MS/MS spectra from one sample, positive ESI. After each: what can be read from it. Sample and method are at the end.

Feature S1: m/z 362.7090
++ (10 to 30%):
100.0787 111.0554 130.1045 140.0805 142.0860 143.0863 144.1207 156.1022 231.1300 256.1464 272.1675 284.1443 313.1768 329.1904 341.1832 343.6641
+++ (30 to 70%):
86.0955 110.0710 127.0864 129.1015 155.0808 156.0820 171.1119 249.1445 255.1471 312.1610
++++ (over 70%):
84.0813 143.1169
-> By mass alone: 156.1022 C8H14NO2+, 143.0863 C11H11+, 111.0554 C5H7N2O+, 110.0710 C5H8N3+, 86.0955 C5H12N+, 84.0813 C5H10N+. Commonly read as 110.0710 (histidine immonium), 86.0955 (leucine or isoleucine immonium), 84.0813 (lysine or pipecolate immonium), though other structures fit. Retention 133 s.

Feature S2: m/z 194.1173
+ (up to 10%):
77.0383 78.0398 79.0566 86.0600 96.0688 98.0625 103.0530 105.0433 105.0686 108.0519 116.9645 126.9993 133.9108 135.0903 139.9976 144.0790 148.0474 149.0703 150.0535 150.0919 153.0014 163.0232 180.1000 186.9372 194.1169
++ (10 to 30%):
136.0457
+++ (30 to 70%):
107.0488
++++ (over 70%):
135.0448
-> Composition C11H16NO2+; not identified further. This scan alone may not settle the call. Retention 133 s.

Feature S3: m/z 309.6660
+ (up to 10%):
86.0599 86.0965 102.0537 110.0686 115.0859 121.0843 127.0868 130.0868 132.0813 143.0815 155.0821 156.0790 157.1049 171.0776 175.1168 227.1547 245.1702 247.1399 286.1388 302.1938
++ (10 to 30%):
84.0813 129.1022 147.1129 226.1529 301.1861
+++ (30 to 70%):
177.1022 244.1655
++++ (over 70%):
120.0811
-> By mass alone: 86.0599 C4H8NO+, 84.0813 C5H10N+. Commonly read as 84.0813 (lysine or pipecolate immonium), though other structures fit. Retention 135 s.

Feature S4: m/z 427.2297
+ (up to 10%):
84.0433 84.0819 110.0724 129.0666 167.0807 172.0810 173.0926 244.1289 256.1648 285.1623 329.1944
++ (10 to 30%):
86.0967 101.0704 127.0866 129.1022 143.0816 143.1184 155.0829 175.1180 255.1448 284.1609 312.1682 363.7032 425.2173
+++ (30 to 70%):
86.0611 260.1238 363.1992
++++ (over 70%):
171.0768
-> By mass alone: 143.1184 C7H15N2O+, 101.0704 C4H9N2O+, 86.0967 C5H12N+. Commonly read as 86.0967 (leucine or isoleucine immonium), though other structures fit. Retention 136 s.

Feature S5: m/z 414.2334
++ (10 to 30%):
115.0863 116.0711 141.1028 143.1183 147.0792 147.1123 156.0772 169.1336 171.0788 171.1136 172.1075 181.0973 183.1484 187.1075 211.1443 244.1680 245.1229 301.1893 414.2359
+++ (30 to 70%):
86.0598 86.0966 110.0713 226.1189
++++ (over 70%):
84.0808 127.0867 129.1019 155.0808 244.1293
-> C18H32N5O6+; most likely C18H31N5O6 as [M+H]+. No structure assigned. Likely class: Polypeptides. This scan alone may not settle the call. Retention 136 s.

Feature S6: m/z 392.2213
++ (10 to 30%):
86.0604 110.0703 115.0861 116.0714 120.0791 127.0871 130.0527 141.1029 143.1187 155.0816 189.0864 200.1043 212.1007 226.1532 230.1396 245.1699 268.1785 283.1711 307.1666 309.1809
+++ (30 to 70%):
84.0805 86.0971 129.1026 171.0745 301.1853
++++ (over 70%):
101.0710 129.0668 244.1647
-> By mass alone: 143.1187 C7H15N2O+, 129.1026 C6H13N2O+, 127.0871 C6H11N2O+, 110.0703 C5H8N3+, 101.0710 C4H9N2O+, 86.0971 C5H12N+, 86.0604 C4H8NO+, 84.0805 C5H10N+. Commonly read as 110.0703 (histidine immonium), 86.0971 (leucine or isoleucine immonium), 84.0805 (lysine or pipecolate immonium), though other structures fit. Retention 137 s.

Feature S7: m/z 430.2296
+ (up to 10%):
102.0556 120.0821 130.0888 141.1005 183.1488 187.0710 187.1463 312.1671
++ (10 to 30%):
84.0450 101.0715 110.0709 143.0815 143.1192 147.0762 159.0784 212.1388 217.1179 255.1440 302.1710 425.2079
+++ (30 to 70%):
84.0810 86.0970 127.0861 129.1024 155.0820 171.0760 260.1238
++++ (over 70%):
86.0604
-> Tentative composition C18H32N5O7+. Retention 138 s.

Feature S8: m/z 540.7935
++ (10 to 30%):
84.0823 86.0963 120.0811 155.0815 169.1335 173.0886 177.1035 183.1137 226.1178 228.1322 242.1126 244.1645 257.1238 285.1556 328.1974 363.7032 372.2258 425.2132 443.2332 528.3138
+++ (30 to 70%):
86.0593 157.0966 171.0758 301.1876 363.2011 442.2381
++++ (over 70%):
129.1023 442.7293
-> By mass alone: 171.0758 C7H11N2O3+, 129.1023 C6H13N2O+, 120.0811 C8H10N+, 86.0963 C5H12N+, 86.0593 C4H8NO+. Commonly read as 120.0811 (phenylalanine immonium), 86.0963 (leucine or isoleucine immonium), though other structures fit. Retention 140 s.

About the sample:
Acquired on: maXis
Sample: strain: Propionibacterium acnes HL005PA4; extract: methanol; run type: medium control; medium: fecal culture medium with bile salts; method: polar C18 reverse phase, positive ESI, maXis Q-ToF; time: 72 h anaerobic incubation
Study: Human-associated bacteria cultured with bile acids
